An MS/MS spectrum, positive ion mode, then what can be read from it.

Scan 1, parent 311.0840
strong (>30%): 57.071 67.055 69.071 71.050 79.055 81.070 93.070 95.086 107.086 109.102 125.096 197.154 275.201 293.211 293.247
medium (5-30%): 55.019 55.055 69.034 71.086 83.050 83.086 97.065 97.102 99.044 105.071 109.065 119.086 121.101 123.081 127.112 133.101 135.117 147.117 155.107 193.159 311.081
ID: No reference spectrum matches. Ranked ion formulas (unconfirmed): C19H16ClO2+ (81% of fragment height); C18H16O3P+ (81% of fragment height). Low-mass fragments fit 119.086 C9H11+, 109.102 C8H13+, 107.086 C8H11+, 105.071 C8H9+, 97.102 C7H13+, 97.065 C6H9O+, 95.086 C7H11+, 93.070 C7H9+, 83.086 C6H11+, 83.050 C5H7O+, 81.070 C6H9+, 79.055 C6H7+, 71.086 C5H11+, 71.050 C4H7O+, 69.071 C5H9+, 69.034 C4H5O+, 67.055 C5H7+, 57.071 C4H9+, 55.055 C4H7+, 55.019 C3H3O+. Observed at 7.3 min.

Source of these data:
Source given for the study: chemicals
Mass spectrometer: Q Exactive Plus
Sample metadata: material: phenylacetyl L-glutamine; setting: Metal surface; dose: 10 uM; time: 45 min
Title: Swabbing Project Massive Documents data
Accession: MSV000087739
